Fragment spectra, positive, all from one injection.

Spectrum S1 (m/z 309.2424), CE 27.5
> 53.039; 5 [C4H5+]
> 55.055; 20 [C4H7+]
> 67.055; 47 [C5H7+]
> 69.071; 21 [C5H9+]
> 71.086; 55 [C5H11+]
> 79.055; 41 [C6H7+]
> 81.034; 8 [C5H5O+]
> 81.071; 52 [C6H9+]
> 83.050; 11 [C5H7O+]
> 83.086; 9 [C6H11+]
> 91.055; 27 [C7H7+]
> 93.070; 70 [C7H9+]
> 95.050; 14 [C6H7O+]
> 95.086; 35 [C7H11+]
> 97.065; 12 [C6H9O+]
> 97.102; 5 [C7H13+]
> 99.081; 43 [C6H11O+]
> 105.070; 19 [C8H9+]
> 107.050; 8 [C7H7O+]
> 107.086; 31 [C8H11+]
> 109.102; 13 [C8H13+]
> 119.086; 15 [C9H11+]
> 121.102; 29 [C9H13+]
> 131.086; 7 [C10H11+]
> 133.101; 12 [C10H13+]
> 135.117; 40 [C10H15+]
> 141.091; 5 [C8H13O2+]
> 145.101; 6 [C11H13+]
> 147.117; 7 [C11H15+]
> 149.133; 10 [C11H17+]
> 151.112; 21 [C10H15O+]
> 161.133; 11 [C12H17+]
> 163.112; 12 [C11H15O+]
> 179.143; 100 [C12H19O+]
> 259.206; 6 [C18H27O+ (loss of CH6O2)]
> 277.217; 47 [C18H29O2+ (loss of CH4O)]
Assignment: Tentatively the lipid FA 18:3;O methyl ester (C19H32O3, [M+H]+). Estimated probability 0.65.

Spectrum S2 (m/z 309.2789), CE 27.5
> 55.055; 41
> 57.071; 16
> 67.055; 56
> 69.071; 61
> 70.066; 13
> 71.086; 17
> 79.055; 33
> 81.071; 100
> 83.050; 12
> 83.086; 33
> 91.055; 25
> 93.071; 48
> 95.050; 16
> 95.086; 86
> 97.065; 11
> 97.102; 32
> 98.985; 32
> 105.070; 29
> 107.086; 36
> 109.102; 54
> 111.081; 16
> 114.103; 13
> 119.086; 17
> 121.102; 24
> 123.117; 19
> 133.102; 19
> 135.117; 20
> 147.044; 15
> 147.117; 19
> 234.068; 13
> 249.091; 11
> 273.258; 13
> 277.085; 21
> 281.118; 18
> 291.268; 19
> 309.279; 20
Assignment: Precursor loses H2O to 291.268, 2 H2O to 273.258. Low-mass fragments fit 135.117 C10H15+, 123.117 C9H15+, 121.102 C9H13+, 111.081 C7H11O+, 109.102 C8H13+, 107.086 C8H11+, 105.070 C8H9+, 97.102 C7H13+, 97.065 C6H9O+, 95.086 C7H11+, 95.050 C6H7O+, 93.071 C7H9+, 91.055 C7H7+, 79.055 C6H7+.

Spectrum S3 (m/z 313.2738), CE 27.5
> 55.055; 9 [C4H7+]
> 57.034; 25 [C3H5O+]
> 57.071; 69 [C4H9+]
> 67.055; 15 [C5H7+]
> 69.071; 13 [C5H9+]
> 70.909; 2
> 71.086; 46 [C5H11+]
> 81.071; 19 [C6H9+]
> 83.086; 16 [C6H11+]
> 85.102; 23 [C6H13+]
> 89.060; 4
> 95.086; 23 [C7H11+]
> 97.102; 9 [C7H13+]
> 99.117; 2
> 103.076; 4 [C5H11O2+]
> 109.102; 11 [C8H13+]
> 111.117; 2
> 123.117; 6 [C9H15+]
> 137.132; 3
> 239.237; 6 [C16H31O+ (loss of C3H6O2)]
> 257.247; 8 [C16H33O2+ (loss of C3H4O)]
> 313.274; 100 [C19H37O3+ (precursor)]
Assignment: Tentatively the lipid MG 16:0 (C19H38O4, [M+H-H2O]+). Estimated probability 0.66.

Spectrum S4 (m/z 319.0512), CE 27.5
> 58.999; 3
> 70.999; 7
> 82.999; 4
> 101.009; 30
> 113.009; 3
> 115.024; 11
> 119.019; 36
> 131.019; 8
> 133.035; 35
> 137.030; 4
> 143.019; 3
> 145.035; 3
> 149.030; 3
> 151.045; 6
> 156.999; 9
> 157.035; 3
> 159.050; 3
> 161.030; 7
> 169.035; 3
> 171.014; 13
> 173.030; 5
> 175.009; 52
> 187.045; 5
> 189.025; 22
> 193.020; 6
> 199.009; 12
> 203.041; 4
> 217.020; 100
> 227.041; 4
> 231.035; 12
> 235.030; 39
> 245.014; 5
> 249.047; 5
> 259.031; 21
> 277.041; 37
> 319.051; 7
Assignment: Precursor loses C2H2O to 277.041, C2H4O2 to 259.031.

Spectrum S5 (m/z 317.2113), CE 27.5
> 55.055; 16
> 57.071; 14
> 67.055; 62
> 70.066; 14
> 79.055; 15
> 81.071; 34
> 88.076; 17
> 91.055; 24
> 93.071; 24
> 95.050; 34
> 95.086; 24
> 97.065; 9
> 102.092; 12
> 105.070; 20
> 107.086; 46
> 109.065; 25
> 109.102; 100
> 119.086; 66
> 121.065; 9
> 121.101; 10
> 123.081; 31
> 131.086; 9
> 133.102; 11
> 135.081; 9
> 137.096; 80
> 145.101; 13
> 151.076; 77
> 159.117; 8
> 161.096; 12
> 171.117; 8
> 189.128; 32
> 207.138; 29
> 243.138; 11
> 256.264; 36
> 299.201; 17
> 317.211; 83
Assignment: Precursor loses H2O to 299.201. Low-mass fragments fit 171.117 C13H15+, 159.117 C12H15+, 151.076 C9H11O2+, 145.101 C11H13+, 137.096 C9H13O+, 135.081 C9H11O+, 133.102 C10H13+, 131.086 C10H11+, 123.081 C8H11O+, 121.101 C9H13+, 121.065 C8H9O+, 119.086 C9H11+, 109.102 C8H13+, 109.065 C7H9O+, 107.086 C8H11+, 105.070 C8H9+, 102.092 C5H12NO+, 97.065 C6H9O+, 95.086 C7H11+, 95.050 C6H7O+, 91.055 C7H7+.

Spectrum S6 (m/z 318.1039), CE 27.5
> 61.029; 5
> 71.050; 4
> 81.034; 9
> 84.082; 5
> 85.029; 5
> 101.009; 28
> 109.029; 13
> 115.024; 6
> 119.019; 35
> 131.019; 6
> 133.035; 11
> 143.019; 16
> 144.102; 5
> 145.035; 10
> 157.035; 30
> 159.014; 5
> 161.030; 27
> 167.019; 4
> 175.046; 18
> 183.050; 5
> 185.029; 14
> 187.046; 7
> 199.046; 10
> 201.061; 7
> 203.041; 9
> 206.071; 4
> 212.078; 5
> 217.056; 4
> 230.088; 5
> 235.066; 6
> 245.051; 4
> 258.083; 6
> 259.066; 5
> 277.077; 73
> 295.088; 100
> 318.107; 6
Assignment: Low-mass fragments fit 109.029 C6H5O2+, 81.034 C5H5O+.

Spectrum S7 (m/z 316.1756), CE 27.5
> 55.055; 3
> 60.045; 48 [C2H6NO+]
> 67.055; 6 [C5H7+]
> 69.071; 4 [C5H9+]
> 81.071; 22 [C6H9+]
> 83.050; 2
> 88.040; 27 [C3H6NO2+]
> 91.055; 11 [C7H7+]
> 93.070; 15 [C7H9+]
> 95.086; 5 [C7H11+]
> 103.055; 5 [C8H7+]
> 105.070; 10 [C8H9+]
> 106.050; 52 [C3H8NO3+]
> 107.086; 3
> 109.029; 2
> 119.086; 8 [C9H11+]
> 121.065; 91 [C8H9O+]
> 121.101; 7 [C9H13+]
> 123.117; 8 [C9H15+]
> 136.112; 3
> 147.117; 18 [C11H15+]
> 152.143; 38 [C10H18N+]
> 153.018; 11 [C7H5O4+]
> 154.022; 8
> 165.128; 8 [C11H17O+]
> 196.170; 2
> 206.154; 2
> 218.118; 4 [C13H16NO2+ (loss of C2H10O4)]
> 234.149; 9 [C14H20NO2+ (loss of CH6O4)]
> 252.159; 18 [C14H22NO3+ (loss of CH2O2 + H2O)]
> 270.169; 4
> 272.201; 100
> 280.155; 5 [C15H22NO4+ (loss of 2 H2O)]
> 298.165; 19 [C15H24NO5+ (loss of H2O)]
> 302.042; 4
> 316.176; 4 [C15H26NO6+ (precursor)]
Assignment: Ion C15H26NO6+, likely [M+H]+ of C15H25NO6; structure open. Estimated probability 0.92.

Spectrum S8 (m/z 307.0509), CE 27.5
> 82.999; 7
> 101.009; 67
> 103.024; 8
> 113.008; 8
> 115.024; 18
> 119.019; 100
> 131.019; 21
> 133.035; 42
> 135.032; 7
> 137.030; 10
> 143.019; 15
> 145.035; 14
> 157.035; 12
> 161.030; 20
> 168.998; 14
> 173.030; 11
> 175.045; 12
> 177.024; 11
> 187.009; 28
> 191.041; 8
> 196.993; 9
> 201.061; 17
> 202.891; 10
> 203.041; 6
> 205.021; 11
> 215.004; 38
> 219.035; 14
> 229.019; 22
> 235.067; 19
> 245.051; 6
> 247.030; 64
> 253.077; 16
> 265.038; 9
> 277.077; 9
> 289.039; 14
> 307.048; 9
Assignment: Precursor loses C2H4O2 to 247.030, C6H8O6 to 131.019.

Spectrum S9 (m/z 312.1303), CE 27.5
> 110.035; 5 [C4H4N3O+]
> 137.082; 3
> 180.088; 100 [C7H10N5O+ (*n1cnc2c(=O)[nH]c(N(C)C)nc21)]
> 204.102; 2
> 250.108; 2
Assignment: [M+H]+ of C12H17N5O5, probably N2,N2-Dimethylguanosine, CN(C)c1nc2c(ncn2C2OC(CO)C(O)C2O)c(=O)[nH]1. Estimated probability 0.87.
Structure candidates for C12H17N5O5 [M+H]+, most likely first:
- 0.87 N2,N2-Dimethylguanosine, CN(C)c1nc2c(ncn2C2OC(CO)C(O)C2O)c(=O)[nH]1
- 0.13 something else

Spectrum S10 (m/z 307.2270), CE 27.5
> 55.019; 16 [C3H3O+]
> 55.055; 32 [C4H7+]
> 67.055; 43 [C5H7+]
> 69.071; 21 [C5H9+]
> 79.055; 52 [C6H7+]
> 81.071; 43 [C6H9+]
> 83.086; 16 [C6H11+]
> 91.055; 35 [C7H7+]
> 93.070; 38 [C7H9+]
> 95.050; 12 [C6H7O+]
> 95.086; 28 [C7H11+]
> 97.065; 22 [C6H9O+]
> 97.102; 20 [C7H13+]
> 105.070; 40 [C8H9+]
> 107.049; 11 [C7H7O+]
> 107.086; 62 [C8H11+]
> 109.065; 11 [C7H9O+]
> 109.101; 15 [C8H13+]
> 117.070; 12 [C9H9+]
> 119.086; 24 [C9H11+]
> 121.102; 15 [C9H13+]
> 125.096; 21 [C8H13O+]
> 131.086; 19 [C10H11+]
> 133.101; 25 [C10H13+]
> 135.081; 11 [C9H11O+]
> 135.117; 10 [C10H15+]
> 145.101; 17 [C11H13+]
> 147.117; 15 [C11H15+]
> 149.096; 22 [C10H13O+]
> 159.117; 13 [C12H15+]
> 165.127; 10 [C11H17O+]
> 203.128; 18
> 247.206; 9 [C17H27O+ (loss of C2H4O2)]
> 257.190; 16 [C18H25O+ (loss of CH6O2)]
> 275.201; 100 [C18H27O2+ (loss of CH4O)]
> 307.227; 28 [C19H31O3+ (precursor)]
Assignment: Tentatively the lipid FA 18:4;O methyl ester (C19H30O3, [M+H]+). Estimated probability 0.50.

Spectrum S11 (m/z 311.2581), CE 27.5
> 53.039; 3 [C4H5+]
> 55.019; 2
> 55.055; 66 [C4H7+]
> 57.034; 25 [C3H5O+]
> 57.071; 32 [C4H9+]
> 59.050; 1
> 67.055; 12 [C5H7+]
> 69.071; 67 [C5H9+]
> 71.086; 16 [C5H11+]
> 79.055; 9 [C6H7+]
> 81.071; 16 [C6H9+]
> 83.050; 2
> 83.086; 65 [C6H11+]
> 85.102; 9 [C6H13+]
> 93.070; 7 [C7H9+]
> 95.086; 12 [C7H11+]
> 97.065; 5 [C6H9O+]
> 97.102; 43 [C7H13+]
> 107.086; 7 [C8H11+]
> 109.102; 5 [C8H13+]
> 111.081; 2
> 111.117; 14 [C8H15+]
> 121.101; 9 [C9H13+]
> 123.117; 4 [C9H15+]
> 125.096; 3 [C8H13O+]
> 125.133; 2
> 135.117; 8 [C10H15+]
> 149.133; 4 [C11H17+]
> 163.149; 2
> 209.117; 4
> 219.211; 2
> 237.113; 3
> 311.258; 100 [C19H35O3+ (precursor)]
Assignment: Tentatively the lipid MG 16:1 (C19H36O4, [M+H-H2O]+). Estimated probability 0.52.

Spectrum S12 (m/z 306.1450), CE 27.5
> 84.045; 16 [C4H6NO+]
> 118.066; 4
> 121.065; 2
> 130.050; 2
> 130.065; 4
> 132.045; 10 [C8H6NO+]
> 132.081; 17 [C9H10N+]
> 142.065; 4 [C10H8N+]
> 157.076; 2
> 158.060; 4
> 160.076; 100 [C10H10NO+]
> 177.102; 59 [C10H13N2O+]
> 215.118; 2
> 225.103; 2
> 243.113; 10 [C14H15N2O2+ (loss of CH5NO2)]
> 289.118; 10 [C15H17N2O4+ (loss of NH3)]
> 306.144; 8 [C15H20N3O4+ (precursor)]
Assignment: Tentatively NC(CCC(=O)NCCc1c[nH]c2ccc(O)cc12)C(=O)O (C15H19N3O4, [M+H]+). Estimated probability 0.52.
Structure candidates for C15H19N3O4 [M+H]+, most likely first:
- 0.52 NC(CCC(=O)NCCc1c[nH]c2ccc(O)cc12)C(=O)O
- 0.09 NC(=O)CCC(NCCc1c[nH]c2ccc(O)cc12)C(=O)O
- 0.39 something else

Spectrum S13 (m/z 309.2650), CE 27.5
> 70.066; 32 [C4H8N+]
> 72.082; 26 [C4H10N+]
> 97.077; 13 [C5H9N2+]
> 98.097; 5 [C6H12N+]
> 110.097; 2
> 112.087; 17 [C5H10N3+]
> 114.103; 100 [C5H12N3+]
> 152.143; 16 [C10H18N+]
> 198.186; 3
> 206.191; 3
> 211.192; 12 [C11H23N4+ (loss of C6H10O)]
> 232.206; 3
> 250.217; 4 [C16H28NO+ (loss of CH5N3)]
> 265.239; 22 [C15H29N4+ (loss of C2H4O)]
> 291.254; 6 [C17H31N4+ (loss of H2O)]
> 309.265; 6 [C17H33N4O+ (precursor)]
Assignment: Ion formula probably C17H33N4O+. Estimated probability 0.67.

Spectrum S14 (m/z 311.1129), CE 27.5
> 57.034; 12 [C3H5O+]
> 69.034; 36 [C4H5O+]
> 81.034; 11 [C5H5O+]
> 85.029; 26 [C4H5O2+]
> 91.055; 100 [C7H7+]
> 95.050; 9 [C6H7O+]
> 97.029; 40 [C5H5O2+]
> 103.055; 11 [C8H7+]
> 105.034; 59 [C7H5O+]
> 110.061; 30
> 115.039; 9 [C5H7O3+]
> 119.050; 18 [C8H7O+]
> 127.039; 17 [C6H7O3+]
> 131.049; 19 [C9H7O+]
> 136.076; 44
> 137.060; 99 [C8H9O2+]
> 140.071; 14
> 141.070; 9 [C11H9+]
> 147.044; 20 [C9H7O2+]
> 149.060; 25 [C9H9O2+]
> 151.039; 10 [C8H7O3+]
> 154.087; 29
> 159.044; 10 [C10H7O2+]
> 161.071; 20
> 163.076; 12 [C10H11O2+]
> 169.065; 13 [C12H9O+]
> 175.076; 11 [C11H11O2+]
> 177.055; 40 [C10H9O3+]
> 179.071; 14 [C10H11O3+]
> 191.070; 32 [C11H11O3+]
> 197.060; 9 [C13H9O2+]
> 203.070; 14 [C12H11O3+]
> 215.070; 13 [C13H11O3+ (loss of C2H8O4)]
> 229.086; 18 [C14H13O3+ (loss of CH6O4)]
> 233.081; 9 [C13H13O4+ (loss of C2H6O3)]
> 293.101; 13
Assignment: Ion C15H19O7+, likely [M+H]+ of C15H18O7; structure open. Estimated probability 0.72.

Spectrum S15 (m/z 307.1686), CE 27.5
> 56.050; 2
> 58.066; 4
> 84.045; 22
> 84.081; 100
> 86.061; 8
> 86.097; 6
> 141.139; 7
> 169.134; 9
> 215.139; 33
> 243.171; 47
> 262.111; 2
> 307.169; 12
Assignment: Candidate ion formulas, none certain: C13H27N2O4S+ (83% of fragment height). If right, neutral C13H26N2O4S, [M+H]+. Under C13H27N2O4S+: fragment formulas: 243.171 C12H23N2O3+, 215.139 C10H19N2O3+, 169.134 C9H17N2O+, 141.139 C8H17N2+, 86.097 C5H12N+, 86.061 C4H8NO+, 84.081 C5H10N+, 84.045 C4H6NO+, 58.066 C3H8N+.

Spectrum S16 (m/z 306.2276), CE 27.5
> 55.055; 19 [C4H7+]
> 56.050; 5 [C3H6N+]
> 57.071; 25 [C4H9+]
> 60.045; 29 [C2H6NO+]
> 69.071; 7 [C5H9+]
> 70.029; 6 [C3H4NO+]
> 74.061; 27 [C3H8NO+]
> 79.055; 5 [C6H7+]
> 81.070; 4 [C6H9+]
> 86.061; 5 [C4H8NO+]
> 87.081; 100 [C5H11O+]
> 88.076; 35 [C4H10NO+]
> 95.086; 4 [C7H11+]
> 97.065; 17 [C6H9O+]
> 99.081; 4
> 123.044; 8 [C7H7O2+]
> 124.048; 6
> 142.123; 10 [C8H16NO+]
> 144.081; 18 [C10H10N+]
> 149.023; 6
> 150.027; 7
> 153.019; 8
> 154.022; 8
> 158.118; 5 [C8H16NO2+]
> 160.051; 21
> 174.149; 19 [C9H20NO2+]
> 176.128; 7 [C8H18NO3+]
> 192.077; 11
> 202.144; 4 [C10H20NO3+]
> 220.155; 8 [C10H22NO4+ (loss of C5H10O)]
> 232.069; 7
> 260.064; 10
> 274.202; 27 [C14H28NO4+ (loss of CH4O)]
> 288.058; 5
> 288.135; 4
> 306.228; 63 [C15H32NO5+ (precursor)]
Assignment: Ion C15H32NO5+, likely [M+H]+ of C15H31NO5; structure open. Estimated probability 0.81.

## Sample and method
Source given for the study: Saraca dives
Instrument: Q Exactive
Data set: Reference metabolome of Saraca dives, several tissues, redundant spectra removed
